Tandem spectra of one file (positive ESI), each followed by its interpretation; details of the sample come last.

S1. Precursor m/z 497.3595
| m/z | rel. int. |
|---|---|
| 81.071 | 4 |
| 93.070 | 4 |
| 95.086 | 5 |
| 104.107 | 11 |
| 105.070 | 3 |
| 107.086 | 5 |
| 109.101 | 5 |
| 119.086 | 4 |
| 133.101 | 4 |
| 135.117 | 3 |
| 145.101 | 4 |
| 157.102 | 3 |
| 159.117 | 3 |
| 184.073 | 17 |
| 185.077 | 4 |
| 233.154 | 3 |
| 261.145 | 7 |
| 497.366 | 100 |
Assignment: Fragments with one fitting formula: 157.102 C12H13+, 135.117 C10H15+, 119.086 C9H11+, 109.101 C8H13+, 107.086 C8H11+, 105.070 C8H9+, 104.107 C5H14NO+, 93.070 C7H9+, 81.071 C6H9+. Commonly read as 104.107 (choline), though other structures fit. Observed at 610 s.

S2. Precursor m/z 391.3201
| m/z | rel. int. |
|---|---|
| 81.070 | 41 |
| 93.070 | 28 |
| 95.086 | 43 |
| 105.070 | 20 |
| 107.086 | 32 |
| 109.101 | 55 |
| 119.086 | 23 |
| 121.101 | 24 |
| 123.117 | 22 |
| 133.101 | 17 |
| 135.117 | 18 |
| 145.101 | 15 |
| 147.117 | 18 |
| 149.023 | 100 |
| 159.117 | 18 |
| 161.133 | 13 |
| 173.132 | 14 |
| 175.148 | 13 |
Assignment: Likely formula C25H42O3 ([M+H]+, ion C25H43O3+). Likely class: Prenol lipids. Estimated probability 0.82. Observed at 625 s.
Peaks: 81.070 C6H9+; 93.070 C7H9+; 95.086 C7H11+; 105.070 C8H9+; 107.086 C8H11+; 109.101 C8H13+; 119.086 C9H11+; 123.117 C9H15+; 135.117 C10H15+; 147.117 C11H15+; 161.133 C12H17+; 173.132 C13H17+; 175.148 C13H19+

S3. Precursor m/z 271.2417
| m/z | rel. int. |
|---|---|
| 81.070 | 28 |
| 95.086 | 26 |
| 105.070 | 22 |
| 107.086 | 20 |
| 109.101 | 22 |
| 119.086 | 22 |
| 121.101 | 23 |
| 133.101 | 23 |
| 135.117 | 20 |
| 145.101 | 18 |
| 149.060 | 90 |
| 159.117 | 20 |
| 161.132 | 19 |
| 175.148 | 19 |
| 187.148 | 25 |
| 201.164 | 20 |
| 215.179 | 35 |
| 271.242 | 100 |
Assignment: Ion formula C20H31+; adduct and structure open. Estimated probability 1.00. Observed at 643 s.
Peaks: 81.070 C6H9+ (C14H22 lost); 95.086 C7H11+ (C13H20 lost); 105.070 C8H9+ (C12H22 lost); 107.086 C8H11+ (C12H20 lost); 109.101 C8H13+ (C12H18 lost); 119.086 C9H11+ (C11H20 lost); 135.117 C10H15+ (C10H16 lost); 161.132 C12H17+ (C8H14 lost); 175.148 C13H19+ (C7H12 lost); 187.148 C14H19+ (C6H12 lost); 201.164 C15H21+ (C5H10 lost); 215.179 C16H23+ (C4H8 lost); 271.242 precursor

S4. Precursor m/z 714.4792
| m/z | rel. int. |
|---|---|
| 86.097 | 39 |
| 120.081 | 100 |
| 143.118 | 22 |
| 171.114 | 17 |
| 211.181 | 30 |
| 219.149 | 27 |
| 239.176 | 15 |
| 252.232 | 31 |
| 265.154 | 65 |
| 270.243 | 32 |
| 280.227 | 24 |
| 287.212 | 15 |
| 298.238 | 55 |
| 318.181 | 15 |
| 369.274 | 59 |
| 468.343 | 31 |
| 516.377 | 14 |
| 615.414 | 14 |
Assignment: Tentative composition C39H64N5O7+. Estimated probability 0.82. Observed at 643 s.
Peaks: 86.097 C5H12N+; 120.081 C8H10N+; 143.118 C7H15N2O+; 171.114 C8H15N2O2+; 211.181 C12H23N2O+; 219.149 C13H19N2O+; 239.176 C13H23N2O2+; 252.232 C16H30NO+; 265.154 C14H21N2O3+; 270.243 C16H32NO2+; 280.227 C17H30NO2+; 287.212 C18H27N2O+; 298.238 C17H32NO3+; 318.181 C17H24N3O3+; 369.274 C18H35N5O3+•; 468.343 C25H46N3O5+; 516.377 C25H50N5O6+ (C14H14O lost)

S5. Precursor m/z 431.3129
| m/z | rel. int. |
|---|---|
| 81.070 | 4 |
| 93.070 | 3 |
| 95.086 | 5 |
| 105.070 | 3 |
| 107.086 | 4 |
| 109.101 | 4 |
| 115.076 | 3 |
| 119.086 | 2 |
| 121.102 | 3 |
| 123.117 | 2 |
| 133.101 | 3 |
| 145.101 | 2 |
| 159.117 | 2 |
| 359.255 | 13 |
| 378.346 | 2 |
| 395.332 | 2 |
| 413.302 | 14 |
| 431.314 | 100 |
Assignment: Mass differences fit H2O to 413.302. Fragments with one fitting formula: 123.117 C9H15+, 119.086 C9H11+, 115.076 C6H11O2+, 109.101 C8H13+, 107.086 C8H11+, 105.070 C8H9+, 95.086 C7H11+, 93.070 C7H9+, 81.070 C6H9+. Candidate ion formulas, none certain: C25H44NaO4+ (89% of fragment height). Observed at 645 s.

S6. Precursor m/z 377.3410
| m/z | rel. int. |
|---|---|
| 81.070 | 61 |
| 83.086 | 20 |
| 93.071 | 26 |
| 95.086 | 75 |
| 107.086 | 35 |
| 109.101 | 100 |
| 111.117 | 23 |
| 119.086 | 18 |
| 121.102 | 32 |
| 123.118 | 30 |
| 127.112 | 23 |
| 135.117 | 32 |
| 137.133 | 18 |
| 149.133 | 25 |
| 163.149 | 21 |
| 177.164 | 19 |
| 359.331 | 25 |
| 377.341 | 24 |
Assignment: Likely the lipid FA 25:3 (C25H44O2, [M+H]+). Estimated probability 0.74. Observed at 673 s.
Peaks: 81.070 C6H9+; 83.086 C6H11+; 93.071 C7H9+; 95.086 C7H11+; 107.086 C8H11+; 109.101 C8H13+; 111.117 C8H15+; 119.086 C9H11+; 123.118 C9H15+; 127.112 C8H15O+; 135.117 C10H15+; 137.133 C10H17+; 149.133 C11H17+; 163.149 C12H19+; 177.164 C13H21+; 359.331 C25H43O+ (H2O lost); 377.341 precursor

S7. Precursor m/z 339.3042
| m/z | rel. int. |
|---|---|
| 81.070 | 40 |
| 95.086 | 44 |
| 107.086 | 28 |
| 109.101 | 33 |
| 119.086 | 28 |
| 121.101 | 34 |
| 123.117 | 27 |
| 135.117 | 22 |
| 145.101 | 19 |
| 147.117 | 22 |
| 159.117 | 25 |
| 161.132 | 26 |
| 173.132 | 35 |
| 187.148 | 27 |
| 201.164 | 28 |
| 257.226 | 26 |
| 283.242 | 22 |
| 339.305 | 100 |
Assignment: Tentative composition C25H39+. Estimated probability 0.58. Observed at 674 s.
Peaks: 81.070 C6H9+; 95.086 C7H11+; 107.086 C8H11+; 109.101 C8H13+; 119.086 C9H11+; 123.117 C9H15+; 135.117 C10H15+; 147.117 C11H15+ (C14H24 lost); 161.132 C12H17+ (C13H22 lost); 173.132 C13H17+ (C12H22 lost); 187.148 C14H19+ (C11H20 lost); 201.164 C15H21+ (C10H18 lost); 257.226 C19H29+ (C6H10 lost); 283.242 C21H31+ (C4H8 lost); 339.305 precursor
Structure candidates for C25H42O2 [M+H-2H2O]+, most likely first: CC(=CCCC(C)C1CCC2(C)CC3(O)C(C)CCC3C(C)=CCC12)CO: 11%; CC(=CCCC(C)C1(O)CCC(C)=CCC=C(C)CCC=C(C)CC1)CO: 4%; something else: 85%

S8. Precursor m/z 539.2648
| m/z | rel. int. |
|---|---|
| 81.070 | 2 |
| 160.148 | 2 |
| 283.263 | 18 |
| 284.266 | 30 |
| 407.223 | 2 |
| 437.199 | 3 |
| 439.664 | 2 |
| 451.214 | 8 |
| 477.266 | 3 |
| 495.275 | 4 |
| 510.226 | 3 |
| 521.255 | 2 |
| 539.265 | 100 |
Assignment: Mass differences fit CO2 to 495.275. Fragments with one fitting formula: 81.070 C6H9+. Observed at 681 s.

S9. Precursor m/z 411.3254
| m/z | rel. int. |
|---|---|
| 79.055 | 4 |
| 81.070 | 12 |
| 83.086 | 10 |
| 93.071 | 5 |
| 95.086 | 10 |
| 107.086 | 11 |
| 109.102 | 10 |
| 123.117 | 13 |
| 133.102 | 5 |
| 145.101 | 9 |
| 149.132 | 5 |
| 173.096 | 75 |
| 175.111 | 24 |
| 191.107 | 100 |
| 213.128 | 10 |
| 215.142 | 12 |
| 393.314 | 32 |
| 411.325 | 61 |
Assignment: Ion formula C28H43O2+; adduct and structure open. Estimated probability 1.00. Observed at 700 s.
Peaks: 79.055 C6H7+; 81.070 C6H9+; 83.086 C6H11+; 93.071 C7H9+; 95.086 C7H11+; 107.086 C8H11+; 109.102 C8H13+; 123.117 C9H15+; 149.132 C11H17+; 173.096 C12H13O+; 175.111 C12H15O+; 191.107 C12H15O2+; 213.128 C15H17O+ (C13H26O lost); 215.142 C15H19O+ (C13H24O lost); 411.325 precursor
Structure candidates, most likely first: Ergosterol peroxide, CC(C)C(C)C=CC(C)C1CCC2C1(C)CCC1C23C=CC2(CC(O)CCC12C)OO3 as [M+H-H2O]+: 26%; C=C(CCC(C)C1CCC2C3=C(CCC21C)C1(C)CCC(O)CC1=CC3=O)C(C)C as [M+H]+ (in silico): 12%; something else: 62%

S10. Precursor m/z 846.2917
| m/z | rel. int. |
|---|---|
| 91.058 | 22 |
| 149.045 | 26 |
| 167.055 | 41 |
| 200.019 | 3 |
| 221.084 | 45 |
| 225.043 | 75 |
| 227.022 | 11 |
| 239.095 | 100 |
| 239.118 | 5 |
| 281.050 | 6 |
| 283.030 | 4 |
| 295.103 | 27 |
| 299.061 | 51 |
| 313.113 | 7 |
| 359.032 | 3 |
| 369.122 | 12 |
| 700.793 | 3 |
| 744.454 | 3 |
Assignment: Reads as siloxane background ion. Estimated probability 0.95. Observed at 707 s.

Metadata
Source given for the study: environmental samples
MS platform: Q Exactive
Preparation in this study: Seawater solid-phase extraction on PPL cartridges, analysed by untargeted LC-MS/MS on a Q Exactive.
Material: coastal sea water DOM
Extract: PPL solid-phase extraction
Title: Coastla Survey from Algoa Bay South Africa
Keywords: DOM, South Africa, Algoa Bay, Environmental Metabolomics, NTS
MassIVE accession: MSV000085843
